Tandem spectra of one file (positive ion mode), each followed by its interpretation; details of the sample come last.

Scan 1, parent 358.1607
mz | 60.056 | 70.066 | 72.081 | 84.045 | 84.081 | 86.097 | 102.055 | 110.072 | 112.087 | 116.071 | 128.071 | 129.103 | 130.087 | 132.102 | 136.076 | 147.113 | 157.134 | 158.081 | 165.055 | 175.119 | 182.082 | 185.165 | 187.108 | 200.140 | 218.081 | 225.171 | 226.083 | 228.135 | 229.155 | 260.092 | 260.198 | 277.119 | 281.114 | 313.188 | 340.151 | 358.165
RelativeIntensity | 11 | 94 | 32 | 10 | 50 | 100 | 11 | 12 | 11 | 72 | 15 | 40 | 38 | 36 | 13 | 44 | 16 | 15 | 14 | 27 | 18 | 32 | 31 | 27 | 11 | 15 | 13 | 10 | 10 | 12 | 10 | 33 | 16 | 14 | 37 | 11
Ion formula probably C15H24N3O7+. A better scan would help confirm this. Elutes at 0.4 min.

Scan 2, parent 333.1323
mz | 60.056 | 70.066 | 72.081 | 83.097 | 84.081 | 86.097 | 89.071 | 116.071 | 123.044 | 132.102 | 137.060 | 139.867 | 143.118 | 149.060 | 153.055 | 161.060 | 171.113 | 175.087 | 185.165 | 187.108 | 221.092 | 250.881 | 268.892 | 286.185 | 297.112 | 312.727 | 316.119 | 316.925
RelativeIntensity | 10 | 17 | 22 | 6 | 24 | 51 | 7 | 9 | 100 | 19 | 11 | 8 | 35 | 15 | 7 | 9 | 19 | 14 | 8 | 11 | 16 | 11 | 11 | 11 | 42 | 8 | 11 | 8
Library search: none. No formula scored well. Precursor loses 2 H2O to 297.112. By mass alone: 143.118 C7H15N2O+, 123.044 C7H7O2+, 86.097 C5H12N+. Possible markers: 86.097 (leucine or isoleucine immonium). Elutes at 1.0 min.

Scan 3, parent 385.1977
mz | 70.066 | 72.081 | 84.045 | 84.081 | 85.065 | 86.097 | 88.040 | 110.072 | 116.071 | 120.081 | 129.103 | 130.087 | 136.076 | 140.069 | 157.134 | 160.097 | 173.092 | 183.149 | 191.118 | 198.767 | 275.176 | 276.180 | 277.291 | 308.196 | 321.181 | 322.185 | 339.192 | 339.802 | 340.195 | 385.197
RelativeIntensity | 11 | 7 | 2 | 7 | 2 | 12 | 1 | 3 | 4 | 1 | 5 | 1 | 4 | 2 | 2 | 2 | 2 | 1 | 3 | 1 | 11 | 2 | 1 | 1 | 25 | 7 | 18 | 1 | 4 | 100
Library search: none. Ranked ion formulas (unconfirmed): C18H29N2O7+, score 0.86. If right, neutral C18H28N2O7, [M+H]+. Precursor loses CH2O2 to 339.192, CH2O2 + H2O to 321.181. By mass alone: 86.097 C5H12N+, 72.081 C4H10N+, 70.066 C4H8N+. Possible markers: 86.097 (leucine or isoleucine immonium), 70.066 (proline immonium). Elutes at 2.1 min.

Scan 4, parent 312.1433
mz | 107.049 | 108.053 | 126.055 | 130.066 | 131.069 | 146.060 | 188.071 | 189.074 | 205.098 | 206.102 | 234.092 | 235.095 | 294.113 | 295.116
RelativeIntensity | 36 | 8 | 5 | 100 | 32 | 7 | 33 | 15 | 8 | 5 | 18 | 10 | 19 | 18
Ion C18H19N2O3+, likely [M+H]+ of C18H18N2O3; structure open. The selected precursor is its M+1 isotope peak. Elutes at 2.6 min.

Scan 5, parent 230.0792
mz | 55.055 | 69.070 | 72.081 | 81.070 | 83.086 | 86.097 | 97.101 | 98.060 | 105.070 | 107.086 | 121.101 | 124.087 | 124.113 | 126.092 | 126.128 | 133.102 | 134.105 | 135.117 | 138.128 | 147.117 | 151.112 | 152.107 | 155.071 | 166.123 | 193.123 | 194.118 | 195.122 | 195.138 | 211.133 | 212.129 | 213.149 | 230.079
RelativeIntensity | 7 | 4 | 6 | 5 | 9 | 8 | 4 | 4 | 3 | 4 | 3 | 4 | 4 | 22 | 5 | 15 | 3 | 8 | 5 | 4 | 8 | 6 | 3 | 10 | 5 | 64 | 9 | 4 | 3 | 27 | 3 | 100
The ion is C11H13NNaO3+. This ion alone may not settle the call. Elutes at 2.7 min.

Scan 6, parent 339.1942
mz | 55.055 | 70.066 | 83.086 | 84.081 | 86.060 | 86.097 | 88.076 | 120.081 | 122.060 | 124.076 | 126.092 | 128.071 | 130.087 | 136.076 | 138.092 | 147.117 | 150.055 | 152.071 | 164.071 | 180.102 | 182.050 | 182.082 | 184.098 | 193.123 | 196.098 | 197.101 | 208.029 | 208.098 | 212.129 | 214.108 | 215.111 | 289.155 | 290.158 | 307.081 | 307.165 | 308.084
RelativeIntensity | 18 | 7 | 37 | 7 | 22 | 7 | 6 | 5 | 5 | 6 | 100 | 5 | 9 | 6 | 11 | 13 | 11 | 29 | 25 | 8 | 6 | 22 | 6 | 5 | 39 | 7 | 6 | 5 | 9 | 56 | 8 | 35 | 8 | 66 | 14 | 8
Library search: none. No formula scored well. By mass alone: 126.092 C7H12NO+, 86.060 C4H8NO+, 83.086 C6H11+. Elutes at 2.8 min.

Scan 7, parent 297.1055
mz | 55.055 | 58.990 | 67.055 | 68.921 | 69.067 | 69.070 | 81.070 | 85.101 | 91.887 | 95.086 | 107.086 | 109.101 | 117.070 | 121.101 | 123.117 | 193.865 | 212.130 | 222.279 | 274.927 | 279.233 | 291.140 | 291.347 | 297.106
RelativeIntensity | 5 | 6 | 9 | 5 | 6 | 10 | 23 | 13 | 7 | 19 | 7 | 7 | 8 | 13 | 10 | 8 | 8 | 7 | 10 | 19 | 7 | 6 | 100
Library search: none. No formula scored well. By mass alone: 95.086 C7H11+, 85.101 C6H13+, 81.070 C6H9+. Elutes at 3.9 min.

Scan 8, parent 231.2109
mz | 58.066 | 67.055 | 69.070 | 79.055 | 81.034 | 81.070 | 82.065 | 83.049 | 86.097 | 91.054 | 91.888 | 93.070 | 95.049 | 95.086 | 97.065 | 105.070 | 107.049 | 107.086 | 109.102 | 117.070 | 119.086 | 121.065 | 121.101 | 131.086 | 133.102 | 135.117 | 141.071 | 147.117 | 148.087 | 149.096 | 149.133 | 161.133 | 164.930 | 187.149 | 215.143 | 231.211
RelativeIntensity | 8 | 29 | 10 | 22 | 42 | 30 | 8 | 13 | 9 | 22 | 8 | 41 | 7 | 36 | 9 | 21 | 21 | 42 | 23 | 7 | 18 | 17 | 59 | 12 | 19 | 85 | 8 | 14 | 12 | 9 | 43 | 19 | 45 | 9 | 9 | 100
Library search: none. No formula scored well. By mass alone: 149.133 C11H17+, 135.117 C10H15+, 121.101 C9H13+. Elutes at 4.8 min.

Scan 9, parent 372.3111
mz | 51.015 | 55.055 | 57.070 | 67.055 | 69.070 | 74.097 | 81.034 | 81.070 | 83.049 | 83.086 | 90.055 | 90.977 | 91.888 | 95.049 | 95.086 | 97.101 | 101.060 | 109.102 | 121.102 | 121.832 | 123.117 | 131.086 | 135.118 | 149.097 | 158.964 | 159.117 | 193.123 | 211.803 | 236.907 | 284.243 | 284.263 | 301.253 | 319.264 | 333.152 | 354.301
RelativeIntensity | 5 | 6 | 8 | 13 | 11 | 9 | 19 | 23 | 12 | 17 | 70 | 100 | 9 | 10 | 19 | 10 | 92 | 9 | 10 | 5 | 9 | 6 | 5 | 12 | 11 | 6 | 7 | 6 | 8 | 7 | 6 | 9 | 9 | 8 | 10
Ion formula probably C21H42NO4+. Elutes at 5.4 min.

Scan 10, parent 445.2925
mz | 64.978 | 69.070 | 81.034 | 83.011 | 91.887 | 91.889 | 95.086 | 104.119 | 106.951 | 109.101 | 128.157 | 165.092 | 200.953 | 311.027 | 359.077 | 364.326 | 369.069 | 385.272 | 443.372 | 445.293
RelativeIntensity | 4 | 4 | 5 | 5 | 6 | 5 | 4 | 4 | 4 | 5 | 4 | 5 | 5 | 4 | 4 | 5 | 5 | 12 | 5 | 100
Ion formula probably C25H42NaO5+. A better scan would help confirm this. Elutes at 7.1 min.

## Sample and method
Organism: Homo sapiens
MS platform: Q Exactive
Preparation in this study: Feces extracted with methanol-water (1:1), sulfadimethoxine internal standard; reverse phase C18 LC, Q Exactive, electrospray positive mode.
Material: feces
Extract: methanol-water (1:1)
Treatment: omnivore diet
Material form: aqueous
Method: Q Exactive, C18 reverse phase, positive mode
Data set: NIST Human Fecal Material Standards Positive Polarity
